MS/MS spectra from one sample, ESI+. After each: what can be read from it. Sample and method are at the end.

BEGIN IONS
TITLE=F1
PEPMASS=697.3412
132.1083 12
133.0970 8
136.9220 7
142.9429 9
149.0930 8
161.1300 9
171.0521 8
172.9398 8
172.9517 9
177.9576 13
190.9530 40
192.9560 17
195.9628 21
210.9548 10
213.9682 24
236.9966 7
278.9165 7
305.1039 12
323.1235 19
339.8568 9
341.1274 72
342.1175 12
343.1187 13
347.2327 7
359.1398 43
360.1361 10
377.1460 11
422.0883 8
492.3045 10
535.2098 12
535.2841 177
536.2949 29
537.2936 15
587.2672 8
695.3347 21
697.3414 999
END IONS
Best ion formula, uncertain: C33H54NaO14+. A better scan would help confirm this. tR 317 s.

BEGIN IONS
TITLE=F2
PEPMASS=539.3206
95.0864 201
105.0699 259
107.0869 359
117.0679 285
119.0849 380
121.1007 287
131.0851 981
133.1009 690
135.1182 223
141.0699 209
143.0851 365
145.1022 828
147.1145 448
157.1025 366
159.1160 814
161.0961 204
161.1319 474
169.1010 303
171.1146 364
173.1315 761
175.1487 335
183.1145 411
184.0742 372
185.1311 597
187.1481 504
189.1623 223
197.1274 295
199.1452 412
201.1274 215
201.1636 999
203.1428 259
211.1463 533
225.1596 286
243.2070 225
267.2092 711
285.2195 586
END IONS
Small ions: 169.1010 C13H13+, 143.0851 C11H11+, 141.0699 C11H9+, 133.1009 C10H13+, 131.0851 C10H11+, 121.1007 C9H13+, 105.0699 C8H9+. tR 331 s.

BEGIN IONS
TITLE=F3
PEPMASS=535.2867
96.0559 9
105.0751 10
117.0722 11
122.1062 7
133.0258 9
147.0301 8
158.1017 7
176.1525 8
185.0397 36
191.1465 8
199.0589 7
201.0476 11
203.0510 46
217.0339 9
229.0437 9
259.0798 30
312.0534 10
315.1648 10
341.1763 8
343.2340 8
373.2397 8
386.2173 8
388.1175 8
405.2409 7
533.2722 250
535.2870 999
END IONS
Best ion formula, uncertain: C27H44NaO9+. A better scan would help confirm this. tR 333 s.

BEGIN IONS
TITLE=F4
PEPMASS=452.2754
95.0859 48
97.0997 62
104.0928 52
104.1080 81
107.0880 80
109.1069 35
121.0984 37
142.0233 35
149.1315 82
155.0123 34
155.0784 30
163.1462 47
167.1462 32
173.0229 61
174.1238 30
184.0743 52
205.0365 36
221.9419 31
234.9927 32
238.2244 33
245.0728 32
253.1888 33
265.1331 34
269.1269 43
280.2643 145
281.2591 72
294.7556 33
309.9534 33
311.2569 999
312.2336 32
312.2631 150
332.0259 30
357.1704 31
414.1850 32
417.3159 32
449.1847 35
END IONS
Ion formula C21H43NO7P+; adduct and structure open. A better scan would help confirm this. tR 336 s.

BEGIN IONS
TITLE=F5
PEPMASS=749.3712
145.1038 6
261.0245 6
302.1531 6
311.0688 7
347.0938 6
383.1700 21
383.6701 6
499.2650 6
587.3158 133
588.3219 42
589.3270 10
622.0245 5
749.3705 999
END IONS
Best ion formula, uncertain: C37H58NaO14+. A better scan would help confirm this. tR 344 s.

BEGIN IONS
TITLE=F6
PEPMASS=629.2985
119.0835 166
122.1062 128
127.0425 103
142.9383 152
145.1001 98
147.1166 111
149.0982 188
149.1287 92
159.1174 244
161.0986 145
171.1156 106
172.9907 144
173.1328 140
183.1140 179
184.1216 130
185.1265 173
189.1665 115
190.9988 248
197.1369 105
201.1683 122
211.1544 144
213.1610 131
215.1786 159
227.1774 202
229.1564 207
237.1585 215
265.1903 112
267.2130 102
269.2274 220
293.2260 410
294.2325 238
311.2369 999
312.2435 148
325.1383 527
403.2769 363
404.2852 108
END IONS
Small ions: 173.1328 C13H17+, 159.1174 C12H15+, 149.1287 C6H17N2O2+, 147.1166 C11H15+. tR 347 s.

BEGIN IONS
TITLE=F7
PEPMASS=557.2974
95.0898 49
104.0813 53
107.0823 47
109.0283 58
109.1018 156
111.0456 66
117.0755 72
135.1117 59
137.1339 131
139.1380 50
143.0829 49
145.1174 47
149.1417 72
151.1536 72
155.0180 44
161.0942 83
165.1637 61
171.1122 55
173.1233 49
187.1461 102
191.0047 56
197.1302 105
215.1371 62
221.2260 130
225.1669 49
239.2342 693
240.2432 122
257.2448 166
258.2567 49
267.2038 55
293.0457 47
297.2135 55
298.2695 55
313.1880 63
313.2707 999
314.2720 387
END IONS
Best ion formula, uncertain: C25H49O11S+. A better scan would help confirm this. tR 351 s.

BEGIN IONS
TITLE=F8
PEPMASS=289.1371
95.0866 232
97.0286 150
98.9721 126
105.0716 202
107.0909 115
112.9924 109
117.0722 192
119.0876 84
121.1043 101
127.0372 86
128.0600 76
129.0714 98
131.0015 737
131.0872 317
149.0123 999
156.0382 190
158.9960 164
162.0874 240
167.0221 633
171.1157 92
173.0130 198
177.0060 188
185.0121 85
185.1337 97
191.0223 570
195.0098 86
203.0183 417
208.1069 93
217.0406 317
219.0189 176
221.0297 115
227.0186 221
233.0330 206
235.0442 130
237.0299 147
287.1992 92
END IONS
No annotation. tR 352 s.

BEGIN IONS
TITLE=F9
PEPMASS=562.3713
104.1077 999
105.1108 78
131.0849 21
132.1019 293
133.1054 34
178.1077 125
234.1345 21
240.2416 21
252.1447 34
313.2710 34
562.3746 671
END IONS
[M+H]+ of C32H51NO7; probably LDGCC 22:6, CCC=CCC=CCC=CCC=CCC=CCC=CCCC(=O)OCC(O)COC(OCC[N+](C)(C)C)C(=O)[O-] or a near isomer. tR 356 s.
Structure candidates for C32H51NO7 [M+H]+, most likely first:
- LDGCC 22:6, CCC=CCC=CCC=CCC=CCC=CCC=CCCC(=O)OCC(O)COC(OCC[N+](C)(C)C)C(=O)[O-] 79%
- not listed 21%
Peak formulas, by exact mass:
- 104.1077 = C5H14NO+
- 132.1019 = C6H14NO2+
- 178.1077 = C7H16NO4+
- 562.3746 = C32H52NO7+ precursor

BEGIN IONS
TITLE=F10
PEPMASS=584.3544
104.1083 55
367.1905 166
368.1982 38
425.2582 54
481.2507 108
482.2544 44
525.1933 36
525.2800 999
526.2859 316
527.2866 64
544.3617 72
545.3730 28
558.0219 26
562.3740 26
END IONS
Best ion formula, uncertain: C32H51NNaO7+. This ion alone may not settle the call. tR 359 s.

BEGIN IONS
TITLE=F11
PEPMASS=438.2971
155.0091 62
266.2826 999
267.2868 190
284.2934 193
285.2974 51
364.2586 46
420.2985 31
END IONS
Best ion formula, uncertain: C21H45NO6P+. A better scan would help confirm this. tR 367 s.

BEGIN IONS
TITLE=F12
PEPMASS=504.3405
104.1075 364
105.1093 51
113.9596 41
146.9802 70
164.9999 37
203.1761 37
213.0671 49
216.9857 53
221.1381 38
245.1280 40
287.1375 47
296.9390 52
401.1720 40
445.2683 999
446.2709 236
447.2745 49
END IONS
Tentatively the lipid LPC O-16:0 (C24H52NO6P, [M+Na]+). tR 369 s.
Peak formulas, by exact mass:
- 104.1075 = C5H14NO+
- 287.1375 = C12H25NaO4P+
- 445.2683 = C21H43NaO6P+ loss of C3H9N

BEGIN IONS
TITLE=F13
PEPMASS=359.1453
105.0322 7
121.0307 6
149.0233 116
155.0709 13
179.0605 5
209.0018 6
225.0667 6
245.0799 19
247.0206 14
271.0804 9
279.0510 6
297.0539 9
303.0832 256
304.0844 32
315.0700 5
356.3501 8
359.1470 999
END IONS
Neutral losses: C4H8 to 303.0832. Ranked ion formulas (unconfirmed): C15H23N2O8+ (61% of fragment height). Assuming C15H23N2O8+: main product ions: 303.0832 C11H15N2O8+, 247.0206 C7H7N2O8+, 155.0709 C8H11O3+, 149.0233 C8H5O3+. tR 382 s.

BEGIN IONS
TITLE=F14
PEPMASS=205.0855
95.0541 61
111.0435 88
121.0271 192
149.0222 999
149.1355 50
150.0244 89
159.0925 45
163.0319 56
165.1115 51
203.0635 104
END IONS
Ion formula C12H13O3+; adduct and structure open. A better scan would help confirm this. tR 382 s.

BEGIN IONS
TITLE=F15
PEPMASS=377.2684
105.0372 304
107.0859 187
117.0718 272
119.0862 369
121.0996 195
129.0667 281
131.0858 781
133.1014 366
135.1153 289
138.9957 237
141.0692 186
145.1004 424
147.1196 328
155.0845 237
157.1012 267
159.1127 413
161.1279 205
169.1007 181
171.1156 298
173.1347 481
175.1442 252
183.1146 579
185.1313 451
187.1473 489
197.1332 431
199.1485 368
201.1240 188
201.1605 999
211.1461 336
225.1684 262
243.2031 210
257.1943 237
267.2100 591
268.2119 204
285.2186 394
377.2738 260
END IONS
Ion formula C23H37O4+; adduct and structure open. A better scan would help confirm this. tR 397 s.

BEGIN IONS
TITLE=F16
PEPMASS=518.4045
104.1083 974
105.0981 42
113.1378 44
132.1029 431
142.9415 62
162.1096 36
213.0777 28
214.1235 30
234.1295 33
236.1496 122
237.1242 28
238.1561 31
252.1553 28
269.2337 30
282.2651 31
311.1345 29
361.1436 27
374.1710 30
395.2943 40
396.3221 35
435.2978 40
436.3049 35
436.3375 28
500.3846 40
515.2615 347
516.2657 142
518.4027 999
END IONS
Best ion formula, uncertain: C28H56NO7+. A better scan would help confirm this. tR 409 s.

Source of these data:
Source given for the study: Coral
Mass spectrometer: Q Exactive
Data set: Coral Organelles
MassIVE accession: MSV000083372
